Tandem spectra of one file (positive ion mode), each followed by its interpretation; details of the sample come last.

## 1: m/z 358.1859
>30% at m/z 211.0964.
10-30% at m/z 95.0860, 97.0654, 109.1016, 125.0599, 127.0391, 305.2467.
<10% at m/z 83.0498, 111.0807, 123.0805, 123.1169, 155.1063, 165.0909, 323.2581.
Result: C17H28NO7+; most likely C17H24O7 as [M+NH4]+. No structure assigned. Retention 614 s.
Peak formulas, by exact mass: 83.0498 C5H7O+; 95.0860 C7H11+; 97.0654 C6H9O+; 109.1016 C8H13+; 111.0807 C7H11O+; 123.1169 C9H15+; 125.0599 C7H9O2+; 127.0391 C6H7O3+; 155.1063 C9H15O2+; 165.0909 C10H13O2+ (loss of C7H15NO5); 211.0964 C11H15O4+ (loss of C6H13NO3)

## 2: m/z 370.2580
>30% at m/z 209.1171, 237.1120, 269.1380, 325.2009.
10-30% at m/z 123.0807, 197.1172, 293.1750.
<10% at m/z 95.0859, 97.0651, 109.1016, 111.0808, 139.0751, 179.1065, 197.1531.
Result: Ion formula probably C20H36NO5+. Retention 600 s.
Peak formulas, by exact mass: 95.0859 C7H11+; 97.0651 C6H9O+; 109.1016 C8H13+; 111.0808 C7H11O+; 179.1065 C11H15O2+ (loss of C9H21NO3); 197.1172 C11H17O3+ (loss of C9H19NO2); 209.1171 C12H17O3+ (loss of C8H19NO2); 269.1380 C14H21O5+ (loss of C6H15N); 293.1750 C17H25O4+ (loss of C3H11NO); 325.2009 C18H29O5+ (loss of C2H7N)

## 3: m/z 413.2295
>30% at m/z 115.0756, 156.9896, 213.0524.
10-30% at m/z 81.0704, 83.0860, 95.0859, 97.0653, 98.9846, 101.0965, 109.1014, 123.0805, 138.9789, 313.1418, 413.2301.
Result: By mass alone: 115.0756 C6H11O2+, 109.1014 C8H13+, 101.0965 C6H13O+, 97.0653 C6H9O+, 95.0859 C7H11+, 83.0860 C6H11+, 81.0704 C6H9+. Candidate ion formulas, none certain: C18H38O8P+, score 0.24. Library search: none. Retention 619 s.

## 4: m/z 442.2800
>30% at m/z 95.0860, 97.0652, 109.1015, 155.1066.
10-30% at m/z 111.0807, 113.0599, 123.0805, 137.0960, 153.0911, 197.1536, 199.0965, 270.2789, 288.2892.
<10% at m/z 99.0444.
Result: Ion formula probably C23H40NO7+. Retention 611 s.
Peak formulas, by exact mass: 95.0860 C7H11+; 97.0652 C6H9O+; 99.0444 C5H7O2+; 109.1015 C8H13+; 111.0807 C7H11O+; 113.0599 C6H9O2+; 153.0911 C9H13O2+; 155.1066 C9H15O2+; 197.1536 C12H21O2+; 199.0965 C10H15O4+; 270.2789 C17H36NO+ (loss of C6H4O6)

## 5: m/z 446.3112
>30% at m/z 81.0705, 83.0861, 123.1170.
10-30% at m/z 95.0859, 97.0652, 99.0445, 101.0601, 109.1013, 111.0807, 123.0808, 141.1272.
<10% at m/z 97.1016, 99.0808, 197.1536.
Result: C23H44NO7+; most likely C23H40O7 as [M+NH4]+. No structure assigned. Retention 614 s.
Peak formulas, by exact mass: 81.0705 C6H9+; 83.0861 C6H11+; 95.0859 C7H11+; 97.0652 C6H9O+; 97.1016 C7H13+; 99.0445 C5H7O2+; 99.0808 C6H11O+; 101.0601 C5H9O2+; 109.1013 C8H13+; 111.0807 C7H11O+; 123.1170 C9H15+; 141.1272 C9H17O+; 197.1536 C12H21O2+

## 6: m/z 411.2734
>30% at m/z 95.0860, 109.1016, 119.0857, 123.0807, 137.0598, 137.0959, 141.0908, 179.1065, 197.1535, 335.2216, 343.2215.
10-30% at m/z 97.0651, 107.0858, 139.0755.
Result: By mass alone: 119.0857 C9H11+, 109.1016 C8H13+, 107.0858 C8H11+, 97.0651 C6H9O+, 95.0860 C7H11+. Formula: undetermined. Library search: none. Retention 619 s.

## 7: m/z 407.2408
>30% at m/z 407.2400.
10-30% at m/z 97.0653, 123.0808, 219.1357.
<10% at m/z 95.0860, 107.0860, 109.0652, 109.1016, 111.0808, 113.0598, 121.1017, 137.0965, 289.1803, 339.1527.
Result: C21H36NaO6+; most likely C21H36O6 as [M+Na]+. No structure assigned. Retention 604 s.
Peak formulas, by exact mass: 95.0860 C7H11+; 97.0653 C6H9O+; 107.0860 C8H11+; 109.0652 C7H9O+; 109.1016 C8H13+; 111.0808 C7H11O+; 113.0598 C6H9O2+; 219.1357 C12H20NaO2+ (loss of C9H16O4); 289.1803 C18H25O3+ (loss of C3H11NaO3); 407.2400 precursor

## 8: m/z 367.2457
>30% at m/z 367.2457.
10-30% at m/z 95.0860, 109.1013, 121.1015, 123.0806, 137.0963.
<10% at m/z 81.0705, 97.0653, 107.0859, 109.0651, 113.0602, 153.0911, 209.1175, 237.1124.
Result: By mass alone: 113.0602 C6H9O2+, 109.1013 C8H13+, 109.0651 C7H9O+, 107.0859 C8H11+, 97.0653 C6H9O+, 95.0860 C7H11+, 81.0705 C6H9+. Candidate ion formulas, none certain: C19H36NaO5+, score 0.10. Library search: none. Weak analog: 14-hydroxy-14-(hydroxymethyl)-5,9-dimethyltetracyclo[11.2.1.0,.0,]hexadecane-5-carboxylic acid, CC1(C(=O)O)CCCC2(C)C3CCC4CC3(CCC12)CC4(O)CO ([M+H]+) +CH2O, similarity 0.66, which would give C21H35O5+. Retention 602 s.

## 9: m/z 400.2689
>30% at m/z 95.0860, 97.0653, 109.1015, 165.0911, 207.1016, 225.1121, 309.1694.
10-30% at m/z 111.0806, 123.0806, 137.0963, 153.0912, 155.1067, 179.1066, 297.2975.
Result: C21H38NO6+; most likely C21H34O6 as [M+NH4]+. No structure assigned. Retention 612 s.
Peak formulas, by exact mass: 95.0860 C7H11+; 97.0653 C6H9O+; 109.1015 C8H13+; 111.0806 C7H11O+; 153.0912 C9H13O2+; 155.1067 C9H15O2+; 165.0911 C10H13O2+; 179.1066 C11H15O2+; 207.1016 C12H15O3+ (loss of C9H23NO3); 225.1121 C12H17O4+ (loss of C9H21NO2)

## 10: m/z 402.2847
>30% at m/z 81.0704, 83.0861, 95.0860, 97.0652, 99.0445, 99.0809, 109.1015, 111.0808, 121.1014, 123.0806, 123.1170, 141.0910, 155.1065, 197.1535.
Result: C21H40NO6+; most likely C21H36O6 as [M+NH4]+. No structure assigned. Retention 602 s.
Peak formulas, by exact mass: 81.0704 C6H9+; 83.0861 C6H11+; 95.0860 C7H11+; 97.0652 C6H9O+; 99.0445 C5H7O2+; 99.0809 C6H11O+; 109.1015 C8H13+; 111.0808 C7H11O+; 123.1170 C9H15+; 141.0910 C8H13O2+; 155.1065 C9H15O2+; 197.1535 C12H21O2+

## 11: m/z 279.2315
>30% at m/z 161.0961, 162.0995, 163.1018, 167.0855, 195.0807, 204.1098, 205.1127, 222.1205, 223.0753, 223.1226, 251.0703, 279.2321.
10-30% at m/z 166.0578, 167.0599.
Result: Ion formula probably C18H31O2+. Some main peaks are unassigned, so the spectrum may be mixed. Retention 616 s.

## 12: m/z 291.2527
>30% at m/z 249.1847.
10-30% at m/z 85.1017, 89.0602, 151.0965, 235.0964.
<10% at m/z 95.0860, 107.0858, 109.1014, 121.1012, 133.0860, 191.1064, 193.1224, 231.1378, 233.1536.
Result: C16H35O4+; most likely C16H34O4 as [M+H]+. No structure assigned. Some main peaks are unassigned, so the spectrum may be mixed. Retention 605 s.

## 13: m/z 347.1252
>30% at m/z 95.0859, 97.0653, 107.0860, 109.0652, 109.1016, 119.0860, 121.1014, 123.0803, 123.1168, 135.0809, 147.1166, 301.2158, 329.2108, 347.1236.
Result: Ion formula probably C20H20NaO4+. Retention 611 s.
Peak formulas, by exact mass: 95.0859 C7H11+; 97.0653 C6H9O+; 107.0860 C8H11+; 109.0652 C7H9O+; 109.1016 C8H13+; 119.0860 C9H11+; 123.1168 C9H15+; 135.0809 C9H11O+; 147.1166 C11H15+; 347.1236 precursor

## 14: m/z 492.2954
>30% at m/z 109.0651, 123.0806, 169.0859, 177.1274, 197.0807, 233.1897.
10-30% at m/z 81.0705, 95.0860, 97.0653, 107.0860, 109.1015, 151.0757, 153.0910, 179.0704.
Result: Ion formula probably C27H42NO7+. Retention 615 s.
Peak formulas, by exact mass: 81.0705 C6H9+; 95.0860 C7H11+; 97.0653 C6H9O+; 107.0860 C8H11+; 109.0651 C7H9O+; 109.1015 C8H13+; 151.0757 C9H11O2+; 153.0910 C9H13O2+; 169.0859 C9H13O3+; 177.1274 C12H17O+; 179.0704 C10H11O3+; 197.0807 C10H13O4+; 233.1897 C16H25O+

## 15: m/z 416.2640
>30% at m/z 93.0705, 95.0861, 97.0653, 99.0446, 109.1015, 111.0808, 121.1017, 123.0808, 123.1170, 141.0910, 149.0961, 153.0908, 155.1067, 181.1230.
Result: Ion formula probably C21H38NO7+. Retention 608 s.
Peak formulas, by exact mass: 93.0705 C7H9+; 95.0861 C7H11+; 97.0653 C6H9O+; 99.0446 C5H7O2+; 109.1015 C8H13+; 111.0808 C7H11O+; 123.1170 C9H15+; 141.0910 C8H13O2+; 149.0961 C10H13O+; 153.0908 C9H13O2+; 155.1067 C9H15O2+; 181.1230 C11H17O2+

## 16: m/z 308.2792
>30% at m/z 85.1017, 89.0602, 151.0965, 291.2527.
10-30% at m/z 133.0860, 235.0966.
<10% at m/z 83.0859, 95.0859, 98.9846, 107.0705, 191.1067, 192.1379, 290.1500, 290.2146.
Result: Tentatively 2-[2-(2-decoxyethoxy)ethoxy]ethanol, CCCCCCCCCCOCCOCCOCCO or a related isomer (C16H34O4, [M+NH4]+). Retention 605 s.
Peak formulas, by exact mass: 83.0859 C6H11+; 85.1017 C6H13+; 107.0705 C4H11O3+; 151.0965 C6H15O4+ (loss of C10H23N); 291.2527 C16H35O4+ (loss of NH3)
Ranked candidates for C16H34O4 [M+NH4]+: 2-[2-(2-decoxyethoxy)ethoxy]ethanol, CCCCCCCCCCOCCOCCOCCO (0.55); 2-[2-[2-(8-methylnonoxy)ethoxy]ethoxy]ethanol, CC(C)CCCCCCCOCCOCCOCCO (0.11); not listed (0.34)

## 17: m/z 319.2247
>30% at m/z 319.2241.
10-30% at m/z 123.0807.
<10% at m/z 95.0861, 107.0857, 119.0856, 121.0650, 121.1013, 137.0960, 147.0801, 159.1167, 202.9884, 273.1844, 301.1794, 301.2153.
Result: C18H32NaO3+; most likely C18H32O3 as [M+Na]+. No structure assigned. This ion alone may not settle the call. Retention 610 s.
Peak formulas, by exact mass: 95.0861 C7H11+; 107.0857 C8H11+; 119.0856 C9H11+; 121.0650 C8H9O+ (loss of C10H23NaO2); 147.0801 C10H11O+ (loss of C8H21NaO2); 159.1167 C12H15+ (loss of C6H17NaO3); 273.1844 C16H26NaO2+ (loss of C2H6O); 301.2153 C18H30NaO2+ (loss of H2O); 319.2241 precursor

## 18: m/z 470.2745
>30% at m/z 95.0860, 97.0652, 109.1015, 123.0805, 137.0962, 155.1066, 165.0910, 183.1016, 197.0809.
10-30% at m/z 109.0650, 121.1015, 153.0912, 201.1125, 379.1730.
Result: C24H40NO8+; most likely C24H36O8 as [M+NH4]+. No structure assigned. Retention 616 s.
Peak formulas, by exact mass: 95.0860 C7H11+; 97.0652 C6H9O+; 109.0650 C7H9O+; 109.1015 C8H13+; 153.0912 C9H13O2+; 155.1066 C9H15O2+; 165.0910 C10H13O2+; 183.1016 C10H15O3+; 197.0809 C10H13O4+; 201.1125 C10H17O4+

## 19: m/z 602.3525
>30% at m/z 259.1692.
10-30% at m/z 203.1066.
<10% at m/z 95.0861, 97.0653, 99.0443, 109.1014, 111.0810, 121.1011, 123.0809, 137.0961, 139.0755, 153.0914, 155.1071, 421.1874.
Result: Candidate ion formulas, none certain: C30H52NO11+, score 0.68. Under C30H52NO11+: assigned ions: 259.1692 C17H23O2+, 203.1066 C13H15O2+, 153.0914 C9H13O2+, 109.1014 C8H13+, 97.0653 C6H9O+, 95.0861 C7H11+. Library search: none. Retention 619 s.

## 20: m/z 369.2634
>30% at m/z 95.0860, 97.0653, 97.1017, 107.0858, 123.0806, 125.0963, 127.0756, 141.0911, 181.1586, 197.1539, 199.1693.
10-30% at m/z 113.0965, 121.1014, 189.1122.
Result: C21H37O5+; most likely C21H36O5 as [M+H]+. No structure assigned. Retention 623 s.
Peak formulas, by exact mass: 95.0860 C7H11+; 97.0653 C6H9O+; 97.1017 C7H13+; 107.0858 C8H11+; 113.0965 C7H13O+; 125.0963 C8H13O+; 127.0756 C7H11O2+; 141.0911 C8H13O2+; 181.1586 C12H21O+ (loss of C9H16O4); 189.1122 C9H17O4+ (loss of C12H20O); 197.1539 C12H21O2+ (loss of C9H16O3); 199.1693 C12H23O2+ (loss of C9H14O3)

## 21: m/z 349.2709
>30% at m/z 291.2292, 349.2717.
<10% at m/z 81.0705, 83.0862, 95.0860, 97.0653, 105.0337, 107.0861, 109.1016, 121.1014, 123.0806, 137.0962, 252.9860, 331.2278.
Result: C20H38NaO3+; most likely C20H38O3 as [M+Na]+. No structure assigned. Retention 622 s.
Peak formulas, by exact mass: 81.0705 C6H9+; 95.0860 C7H11+; 107.0861 C8H11+; 109.1016 C8H13+; 291.2292 C17H32NaO2+ (loss of C3H6O); 349.2717 precursor

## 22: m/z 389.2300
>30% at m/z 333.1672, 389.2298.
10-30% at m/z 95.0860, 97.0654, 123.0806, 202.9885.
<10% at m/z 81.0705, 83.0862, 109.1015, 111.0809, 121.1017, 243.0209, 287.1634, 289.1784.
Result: C21H34NaO5+; most likely C21H34O5 as [M+Na]+. No structure assigned. Retention 623 s.
Peak formulas, by exact mass: 81.0705 C6H9+; 83.0862 C6H11+; 95.0860 C7H11+; 97.0654 C6H9O+; 109.1015 C8H13+; 111.0809 C7H11O+; 287.1634 C16H24NaO3+ (loss of C5H10O2); 289.1784 C16H26NaO3+ (loss of C5H8O2); 333.1672 C17H26NaO5+ (loss of C4H8); 389.2298 precursor

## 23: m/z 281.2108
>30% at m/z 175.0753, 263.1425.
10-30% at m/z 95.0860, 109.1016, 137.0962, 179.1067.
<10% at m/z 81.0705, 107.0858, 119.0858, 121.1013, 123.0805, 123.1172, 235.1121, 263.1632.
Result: Ion formula probably C17H29O3+. Some main peaks are unassigned, so the spectrum may be mixed. Retention 612 s.

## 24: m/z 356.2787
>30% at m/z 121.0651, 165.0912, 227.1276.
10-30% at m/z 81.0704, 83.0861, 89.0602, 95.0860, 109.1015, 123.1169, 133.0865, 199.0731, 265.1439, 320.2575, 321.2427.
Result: C20H38NO4+; most likely C20H34O4 as [M+NH4]+. No structure assigned. Retention 622 s.
Peak formulas, by exact mass: 81.0704 C6H9+; 83.0861 C6H11+; 95.0860 C7H11+; 109.1015 C8H13+; 121.0651 C8H9O+; 123.1169 C9H15+; 165.0912 C10H13O2+ (loss of C10H25NO2); 227.1276 C12H19O4+ (loss of C8H19N); 321.2427 C20H33O3+ (loss of H2O + NH3)

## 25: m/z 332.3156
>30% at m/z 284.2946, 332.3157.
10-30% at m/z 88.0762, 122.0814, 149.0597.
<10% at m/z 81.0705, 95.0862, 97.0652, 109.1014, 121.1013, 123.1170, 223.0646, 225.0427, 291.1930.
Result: By mass alone: 123.1170 C9H15+, 122.0814 C4H12NO3+, 109.1014 C8H13+, 97.0652 C6H9O+, 95.0862 C7H11+, 88.0762 C4H10NO+, 81.0705 C6H9+. Formula: undetermined. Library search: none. Retention 600 s.

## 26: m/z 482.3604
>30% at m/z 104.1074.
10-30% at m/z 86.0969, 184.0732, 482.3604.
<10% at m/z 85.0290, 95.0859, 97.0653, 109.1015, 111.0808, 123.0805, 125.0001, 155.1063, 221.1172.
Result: Probably LPC O-16:0, C24H52NO6P, as [M+H]+. Retention 620 s.
Peak formulas, by exact mass: 86.0969 C5H12N+; 97.0653 C6H9O+; 104.1074 C5H14NO+; 125.0001 C2H6O4P+; 184.0732 C5H15NO4P+; 482.3604 precursor

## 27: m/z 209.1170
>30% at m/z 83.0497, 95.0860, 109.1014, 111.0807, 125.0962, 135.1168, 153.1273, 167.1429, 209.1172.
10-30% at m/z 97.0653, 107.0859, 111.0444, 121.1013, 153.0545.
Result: Ion formula C12H17O3+; adduct and structure open. Retention 622 s.
Peak formulas, by exact mass: 83.0497 C5H7O+ (loss of C7H10O2); 95.0860 C7H11+ (loss of C5H6O3); 97.0653 C6H9O+ (loss of C6H8O2); 107.0859 C8H11+ (loss of C4H6O3); 109.1014 C8H13+ (loss of C4H4O3); 111.0444 C6H7O2+ (loss of C6H10O); 111.0807 C7H11O+ (loss of C5H6O2); 125.0962 C8H13O+ (loss of C4H4O2); 135.1168 C10H15+ (loss of C2H2O3); 153.0545 C8H9O3+ (loss of C4H8); 153.1273 C10H17O+ (loss of C2O2); 209.1172 precursor

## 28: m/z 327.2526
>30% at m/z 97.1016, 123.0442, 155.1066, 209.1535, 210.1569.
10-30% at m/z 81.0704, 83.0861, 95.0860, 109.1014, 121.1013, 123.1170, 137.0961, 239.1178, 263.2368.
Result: C19H35O4+; most likely C19H34O4 as [M+H]+. No structure assigned. Retention 604 s.
Peak formulas, by exact mass: 81.0704 C6H9+; 83.0861 C6H11+; 95.0860 C7H11+; 97.1016 C7H13+; 109.1014 C8H13+; 123.0442 C7H7O2+; 123.1170 C9H15+; 155.1066 C9H15O2+ (loss of C10H20O2); 209.1535 C13H21O2+ (loss of C6H14O2); 263.2368 C18H31O+ (loss of CH2O2 + H2O)

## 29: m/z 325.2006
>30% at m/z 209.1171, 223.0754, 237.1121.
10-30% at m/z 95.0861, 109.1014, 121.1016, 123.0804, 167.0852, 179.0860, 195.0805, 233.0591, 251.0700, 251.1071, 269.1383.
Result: Ion formula probably C18H29O5+. A better scan would help confirm this. Retention 617 s.
Peak formulas, by exact mass: 95.0861 C7H11+; 109.1014 C8H13+; 167.0852 C13H11+ (loss of C5H18O5); 209.1171 C12H17O3+ (loss of C6H12O2); 237.1121 C13H17O4+ (loss of C5H12O); 269.1383 C14H21O5+ (loss of C4H8)

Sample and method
Mass spectrometer: Q Exactive
Sample: method: IODA acquisition, positive mode; run type: blank
Study: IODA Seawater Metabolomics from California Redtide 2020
